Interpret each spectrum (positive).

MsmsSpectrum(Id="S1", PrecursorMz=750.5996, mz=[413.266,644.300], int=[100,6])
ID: Formula candidates: C41H85NO8P+ 0.70. The first would be C41H84NO8P as [M+H]+. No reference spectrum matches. tR 4.5 min.

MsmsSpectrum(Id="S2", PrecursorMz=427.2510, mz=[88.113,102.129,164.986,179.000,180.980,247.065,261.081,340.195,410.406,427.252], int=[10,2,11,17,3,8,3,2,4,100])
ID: By mass alone: 102.129 C6H16N+, 88.113 C5H14N+. No confident formula. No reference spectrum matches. tR 4.6 min.

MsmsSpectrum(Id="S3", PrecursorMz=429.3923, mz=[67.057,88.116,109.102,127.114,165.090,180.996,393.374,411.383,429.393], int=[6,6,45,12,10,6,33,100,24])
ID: Mass differences fit H2O to 411.383, 2 H2O to 393.374. Formula candidates: C26H53O4+ 0.96. The first would be C26H52O4 as [M+H]+. Assuming C26H53O4+: fragments: 411.383 C26H51O3+, 393.374 C26H49O2+, 109.102 C8H13+. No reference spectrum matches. tR 4.6 min.

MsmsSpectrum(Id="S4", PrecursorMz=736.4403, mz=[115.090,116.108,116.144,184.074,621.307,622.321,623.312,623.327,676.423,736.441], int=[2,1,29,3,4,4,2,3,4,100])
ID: Mass differences fit C2H4O2 to 676.423. By mass alone: 116.144 C7H18N+, 116.108 C6H14NO+. No confident formula. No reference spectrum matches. tR 4.7 min.

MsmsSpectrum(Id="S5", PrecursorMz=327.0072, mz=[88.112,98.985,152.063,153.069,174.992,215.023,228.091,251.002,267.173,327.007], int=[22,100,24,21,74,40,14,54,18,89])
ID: Tentative composition C9H19Cl3O4P+. This scan alone may not settle the call. tR 5.0 min.

MsmsSpectrum(Id="S6", PrecursorMz=464.3710, mz=[74.097,88.112,149.021,417.324,419.320,423.317,446.366,447.110,447.349,464.375], int=[59,5,3,8,6,12,8,8,5,100], annotation=["C4H12N+","C5H14N+","","C26H43NO3+•","","","C28H48NO3+","","C28H47O4+","C28H50NO4+ (precursor)"])
ID: Tentative composition C28H50NO4+. This scan alone may not settle the call. tR 5.0 min.

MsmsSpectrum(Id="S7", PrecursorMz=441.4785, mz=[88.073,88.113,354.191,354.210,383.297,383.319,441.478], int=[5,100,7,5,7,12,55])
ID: By mass alone: 88.113 C5H14N+. Formula candidates: C28H61N2O+ 0.21. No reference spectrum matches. tR 5.0 min.

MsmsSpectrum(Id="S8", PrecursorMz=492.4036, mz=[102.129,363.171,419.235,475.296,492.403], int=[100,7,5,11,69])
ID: Tentative composition C30H54NO4+. This spectrum alone may not be enough to confirm it. tR 5.0 min.

MsmsSpectrum(Id="S9", PrecursorMz=458.4183, mz=[98.097,156.138,174.149,325.312,440.409,458.421], int=[1,3,12,11,1,100], annotation=["C6H12N+","C9H18NO+","C9H20NO2+","C21H41O2+","C27H54NO3+","C27H56NO4+ (precursor)"])
ID: C27H56NO4+; most likely C27H55NO4 as [M+H]+. No structure assigned. Likely class: Fatty Acyls. This scan alone may not settle the call. tR 5.2 min.

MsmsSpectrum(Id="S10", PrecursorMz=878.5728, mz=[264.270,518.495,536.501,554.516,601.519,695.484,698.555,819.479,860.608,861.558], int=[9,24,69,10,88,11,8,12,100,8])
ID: Tentative composition C45H85NO13P+. This scan alone may not settle the call. tR 5.6 min.

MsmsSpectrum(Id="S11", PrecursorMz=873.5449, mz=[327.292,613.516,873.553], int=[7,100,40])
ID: Tentative composition C46H82O13P+. This scan alone may not settle the call. tR 5.7 min.

MsmsSpectrum(Id="S12", PrecursorMz=1024.6729, mz=[264.271,520.507,538.512,725.547,862.623,862.662,964.523,1006.665,1024.675], int=[5,28,9,3,7,2,5,54,100], annotation=["","","","","C46H88NO13+","C47H92NO12+","","C52H96NO17+","C52H98NO18+ (precursor)"])
ID: [M+H]+ of C52H97NO18; a weak lead is iGb3Cer d18:1/16:0, CCCCCCCCCCCCCC=CC(O)C(COC1OC(CO)C(OC2OC(CO)C(O)C(OC3OC(CO)C(O)C(O)C3O)C2O)C(O)C1O)NC(=O)CCCCCCCCCCCCCCC or something close to it. Likely class: Sphingolipids. tR 5.7 min.
Chance of each structure for C52H97NO18 [M+H]+: 0.27 CCCCCCCCCCCCCC=CC(O)C(COC1OC(CO)C(OC2OC(CO)C(OC3OC(CO)C(O)C(O)C3O)C(O)C2O)C(O)C1O)NC(=O)CCCCCCCCCCCCCCC | 0.07 iGb3Cer d18:1/16:0, CCCCCCCCCCCCCC=CC(O)C(COC1OC(CO)C(OC2OC(CO)C(O)C(OC3OC(CO)C(O)C(O)C3O)C2O)C(O)C1O)NC(=O)CCCCCCCCCCCCCCC | 0.04 CCCCCCCCCCCCCC=CC(O)C(COC1OC(COC2OC(COC3OC(CO)C(O)C(O)C3O)C(O)C(O)C2O)C(O)C(O)C1O)NC(=O)CCCCCCCCCCCCCCC | 0.62 other

MsmsSpectrum(Id="S13", PrecursorMz=722.5453, mz=[184.073,185.080,346.008,462.802,502.502,520.506,682.450,693.010,720.244,722.545], int=[4,1,1,2,5,5,2,4,1,100], annotation=["","","","","C34H64NO+","C32H67NNaO2+","","","","C40H78NNaO6P+ (precursor)"])
ID: Tentative composition C40H78NNaO6P+. Another ion of the same compound would help confirm this. tR 5.8 min.

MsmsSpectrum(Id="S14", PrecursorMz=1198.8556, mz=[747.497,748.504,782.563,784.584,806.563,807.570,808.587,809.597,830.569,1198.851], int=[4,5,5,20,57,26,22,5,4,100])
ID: C63H112N11O11+; most likely C63H111N11O11 as [M+H]+. No structure assigned. This scan alone may not settle the call. tR 6.3 min.

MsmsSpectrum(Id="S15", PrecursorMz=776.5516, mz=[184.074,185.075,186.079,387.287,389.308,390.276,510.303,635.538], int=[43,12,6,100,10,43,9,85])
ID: Tentative composition C45H77NO7P+. The selected precursor is its M+2 isotope peak. tR 6.7 min.

MsmsSpectrum(Id="S16", PrecursorMz=796.5885, mz=[184.074,612.567,613.571,655.565,736.559,737.563], int=[44,7,44,100,9,89], annotation=["C5H15NO4P+","","C38H78O3P+","C43H75O4+","",""])
ID: Tentative composition C45H83NO8P+. Likely class: Glycerophospholipids. tR 7.3 min.

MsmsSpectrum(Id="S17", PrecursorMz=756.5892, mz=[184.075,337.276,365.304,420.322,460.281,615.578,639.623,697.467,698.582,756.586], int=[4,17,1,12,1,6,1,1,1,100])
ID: No confident formula. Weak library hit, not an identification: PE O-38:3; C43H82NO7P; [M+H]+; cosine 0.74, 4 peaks. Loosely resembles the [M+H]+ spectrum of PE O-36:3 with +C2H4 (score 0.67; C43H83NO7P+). tR 7.9 min.

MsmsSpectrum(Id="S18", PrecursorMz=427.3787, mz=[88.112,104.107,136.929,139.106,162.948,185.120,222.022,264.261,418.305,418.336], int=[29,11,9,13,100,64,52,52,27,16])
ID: By mass alone: 104.107 C5H14NO+, 88.112 C5H14N+. No confident formula. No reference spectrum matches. tR 8.1 min.

MsmsSpectrum(Id="S19", PrecursorMz=578.5840, mz=[266.282,312.327,560.578,561.478,561.542,576.737,578.585], int=[11,7,21,4,3,2,100], annotation=["","C20H42NO+","C38H74NO+","","","","C38H76NO2+ (precursor)"])
ID: Ion formula C38H76NO2+; adduct and structure open. This scan alone may not settle the call. tR 8.1 min.
Chance of each structure for C38H75NO2 [M+H]+: 0.30 N-[(E,2S,3R)-3-hydroxyoctadec-4-en-2-yl]icosanamide, CCCCCCCCCCCCCC=CC(O)C(C)NC(=O)CCCCCCCCCCCCCCCCCCC | 0.04 N-[(E,2R)-1-hydroxyoctadec-4-en-2-yl]icosanamide, CCCCCCCCCCCCCC=CCC(CO)NC(=O)CCCCCCCCCCCCCCCCCCC | 0.66 other

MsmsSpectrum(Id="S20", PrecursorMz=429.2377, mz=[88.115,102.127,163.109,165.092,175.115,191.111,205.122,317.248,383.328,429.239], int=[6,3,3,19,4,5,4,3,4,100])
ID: By mass alone: 165.092 C10H13O2+, 102.127 C6H16N+. No confident formula. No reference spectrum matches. tR 8.3 min.

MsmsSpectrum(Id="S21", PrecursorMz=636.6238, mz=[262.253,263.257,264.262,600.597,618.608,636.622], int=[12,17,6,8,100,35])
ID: Tentative composition C41H80NO3+. The selected precursor is its M+2 isotope peak. tR 8.3 min.

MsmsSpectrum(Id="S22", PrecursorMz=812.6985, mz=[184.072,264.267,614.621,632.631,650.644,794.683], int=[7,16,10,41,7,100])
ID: Ion formula C48H94NO8+; adduct and structure open. This scan alone may not settle the call. tR 8.4 min.

MsmsSpectrum(Id="S23", PrecursorMz=490.3889, mz=[83.086,100.113,361.308,417.371,473.328,490.388], int=[4,56,9,12,3,100], annotation=["C6H11+","C6H14N+","","C28H49O2+","","C30H52NO4+ (precursor)"])
ID: Tentative composition C30H52NO4+. tR 8.4 min.

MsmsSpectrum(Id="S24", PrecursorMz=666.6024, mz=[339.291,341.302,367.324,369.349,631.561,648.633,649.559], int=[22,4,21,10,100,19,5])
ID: Ion formula C41H80NO5+; adduct and structure open. This scan alone may not settle the call. tR 8.5 min.

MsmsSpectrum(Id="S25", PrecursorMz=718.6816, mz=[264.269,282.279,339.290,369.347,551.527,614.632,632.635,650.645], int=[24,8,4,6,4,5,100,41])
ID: Formula candidates: C45H88N3O3+ 0.11. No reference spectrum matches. tR 8.9 min.

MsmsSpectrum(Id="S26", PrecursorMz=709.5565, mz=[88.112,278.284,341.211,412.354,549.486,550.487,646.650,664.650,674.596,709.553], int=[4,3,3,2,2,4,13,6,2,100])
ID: Tentative composition C47H74NaO3+. Another ion of the same compound would help confirm this. tR 9.0 min.

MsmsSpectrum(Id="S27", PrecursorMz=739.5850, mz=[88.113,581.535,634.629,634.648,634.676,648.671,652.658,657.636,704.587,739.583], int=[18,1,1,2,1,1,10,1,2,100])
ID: Tentative composition C45H80NaO6+. Another ion of the same compound would help confirm this. tR 9.0 min.

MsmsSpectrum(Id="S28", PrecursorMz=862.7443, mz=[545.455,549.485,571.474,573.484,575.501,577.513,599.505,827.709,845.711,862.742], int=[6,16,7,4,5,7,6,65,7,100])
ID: Tentative composition C53H98NO7+. The selected precursor is its M+2 isotope peak. tR 9.0 min.

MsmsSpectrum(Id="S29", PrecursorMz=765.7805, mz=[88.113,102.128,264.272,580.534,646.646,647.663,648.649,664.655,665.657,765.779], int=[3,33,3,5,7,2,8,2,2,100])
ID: By mass alone: 102.128 C6H16N+, 88.113 C5H14N+. No confident formula. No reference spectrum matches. tR 9.1 min.

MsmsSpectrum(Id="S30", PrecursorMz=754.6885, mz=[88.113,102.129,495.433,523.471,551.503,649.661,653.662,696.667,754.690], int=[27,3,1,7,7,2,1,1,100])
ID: Ion formula C46H92NO6+; adduct and structure open. tR 9.1 min.

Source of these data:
Species: Homo sapiens
Study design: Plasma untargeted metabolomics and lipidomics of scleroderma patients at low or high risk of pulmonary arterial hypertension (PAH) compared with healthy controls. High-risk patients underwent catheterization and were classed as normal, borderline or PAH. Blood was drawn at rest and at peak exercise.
This injection: material: plasma; clinical group: healthy control; method: reversed-phase LC-MS, positive mode, QTOF; treatment: rest
Data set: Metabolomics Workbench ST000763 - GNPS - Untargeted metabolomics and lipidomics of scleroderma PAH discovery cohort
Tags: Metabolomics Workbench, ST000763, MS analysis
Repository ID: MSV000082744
